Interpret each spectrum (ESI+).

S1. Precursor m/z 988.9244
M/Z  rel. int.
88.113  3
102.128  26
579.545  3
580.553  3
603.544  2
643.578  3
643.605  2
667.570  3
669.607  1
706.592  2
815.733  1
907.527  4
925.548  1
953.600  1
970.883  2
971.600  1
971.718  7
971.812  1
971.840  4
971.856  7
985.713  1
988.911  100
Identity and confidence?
The ion is C63H122NO6+. Observed at 10.9 min.

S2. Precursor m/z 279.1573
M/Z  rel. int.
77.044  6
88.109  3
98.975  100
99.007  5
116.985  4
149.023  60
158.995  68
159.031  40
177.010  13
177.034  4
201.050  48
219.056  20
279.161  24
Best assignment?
Reads as calcium adduct ion (CaC10H27N2O4+). Estimated probability 0.73. Observed at 11.3 min.

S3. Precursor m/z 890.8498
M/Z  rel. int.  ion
369.347  4
547.474  2
575.501  8
577.520  3  C37H69O4+
589.519  4
589.545  9  C38H71NO3+•
589.562  7
590.517  3
591.535  12  C38H71O4+
591.571  60  C39H75O3+
593.585  49  C39H77O3+
603.532  16
605.543  2
617.532  2
617.581  58
619.587  4
619.625  9
645.599  3
645.620  12  C43H81O3+
873.795  3
873.834  13
890.848  100  C57H112NO5+ (precursor)
Best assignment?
Best ion formula, uncertain: C57H112NO5+. Observed at 11.3 min.

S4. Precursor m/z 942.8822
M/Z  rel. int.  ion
369.344  4
369.358  3
575.507  3
577.524  3
599.496  13
601.512  9
619.584  3
643.542  3
643.603  39  C43H79O3+
645.615  100  C43H81O3+
647.622  10
669.558  4
669.616  19  C45H81O3+
671.636  4  C45H83O3+
673.639  2
925.783  2
925.859  33  C61H113O5+ loss of NH3
925.911  3
Which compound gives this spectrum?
Best ion formula, uncertain: C61H116NO5+. Observed at 11.4 min.

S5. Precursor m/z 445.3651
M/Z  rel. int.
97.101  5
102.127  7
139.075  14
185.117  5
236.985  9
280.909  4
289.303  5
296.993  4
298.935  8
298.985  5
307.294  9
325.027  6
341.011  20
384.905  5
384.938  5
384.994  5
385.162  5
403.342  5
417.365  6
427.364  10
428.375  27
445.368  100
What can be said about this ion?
The ion is C29H49O3+. This scan alone may not settle the call. Observed at 12.0 min.

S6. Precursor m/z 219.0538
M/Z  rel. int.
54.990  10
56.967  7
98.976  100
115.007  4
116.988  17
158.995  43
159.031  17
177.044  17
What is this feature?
Reads as metal adduct ion. Estimated probability 0.60. Observed at 11.7 min.

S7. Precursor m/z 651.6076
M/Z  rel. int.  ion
71.089  1
81.068  1
81.076  3
95.088  2
133.104  1
147.119  2
161.129  2
189.163  1
193.195  2
219.209  2
233.223  2
237.189  1
243.214  3
287.267  3
313.289  3  C23H37+
349.313  4
363.325  29  C24H43O2+
369.351  46  C27H45+
375.308  2
651.607  100  C45H79O2+ (precursor)
Which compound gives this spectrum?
Likely the lipid CE 18:1 (C45H78O2, [M+H]+). This scan alone may not settle the call. Estimated probability 0.71. Observed at 11.0 min.

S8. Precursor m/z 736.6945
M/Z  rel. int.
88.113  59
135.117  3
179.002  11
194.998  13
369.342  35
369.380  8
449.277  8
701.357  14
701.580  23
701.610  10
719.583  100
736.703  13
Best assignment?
Best ion formula, uncertain: C50H90NO2+. This scan alone may not settle the call. Observed at 10.8 min.

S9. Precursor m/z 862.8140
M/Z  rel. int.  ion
561.521  12  C37H69O3+
561.779  2
563.537  100  C37H71O3+
565.552  59  C37H73O3+
575.499  14
577.512  9
577.533  6
589.503  3
589.551  85
591.568  8  C39H75O3+
603.526  8
617.592  5
827.622  2
845.797  21  C55H105O5+ loss of NH3
845.841  2
862.818  96  C55H108NO5+ (precursor)
What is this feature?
Best ion formula, uncertain: C55H108NO5+. Observed at 11.1 min.

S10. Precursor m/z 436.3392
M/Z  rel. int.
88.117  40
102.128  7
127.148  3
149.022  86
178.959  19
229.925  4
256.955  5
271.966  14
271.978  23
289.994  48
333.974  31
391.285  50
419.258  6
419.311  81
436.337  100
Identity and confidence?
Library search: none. No formula scored well. Mass differences fit C2H7N to 391.285. Small ions: 102.128 C6H16N+. Observed at 11.6 min.

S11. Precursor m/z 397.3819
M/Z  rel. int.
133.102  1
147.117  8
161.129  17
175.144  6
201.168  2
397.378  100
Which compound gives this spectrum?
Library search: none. No formula scored well. Small ions: 147.117 C11H15+, 133.102 C10H13+. Observed at 11.0 min.

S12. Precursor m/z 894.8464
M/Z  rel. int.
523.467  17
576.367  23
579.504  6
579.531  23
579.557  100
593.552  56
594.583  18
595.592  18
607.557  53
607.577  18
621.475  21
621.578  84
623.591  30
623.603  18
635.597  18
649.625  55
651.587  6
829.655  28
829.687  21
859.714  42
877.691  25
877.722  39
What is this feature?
The ion is C56H112NO6+. Observed at 11.2 min.

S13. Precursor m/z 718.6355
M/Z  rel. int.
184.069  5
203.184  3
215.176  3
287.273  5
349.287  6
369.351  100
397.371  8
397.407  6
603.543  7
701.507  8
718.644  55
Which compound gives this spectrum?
Best ion formula, uncertain: C49H82NO2+. The selected precursor is its M+2 isotope peak. Estimated probability 0.56. Observed at 11.0 min.

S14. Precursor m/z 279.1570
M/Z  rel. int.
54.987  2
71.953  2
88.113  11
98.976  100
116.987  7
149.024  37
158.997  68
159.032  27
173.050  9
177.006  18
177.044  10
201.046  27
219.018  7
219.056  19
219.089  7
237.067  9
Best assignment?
Reads as calcium adduct ion (CaC10H27N2O4+). Estimated probability 0.73. Observed at 11.7 min.

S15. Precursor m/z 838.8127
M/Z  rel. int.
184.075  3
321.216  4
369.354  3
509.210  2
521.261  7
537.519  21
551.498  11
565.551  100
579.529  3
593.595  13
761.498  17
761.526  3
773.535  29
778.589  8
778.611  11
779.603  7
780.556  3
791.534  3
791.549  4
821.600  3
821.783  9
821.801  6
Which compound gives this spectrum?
The ion is C53H108NO5+. This scan alone may not settle the call. Observed at 11.3 min.

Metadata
Run type: pooled QC
Title: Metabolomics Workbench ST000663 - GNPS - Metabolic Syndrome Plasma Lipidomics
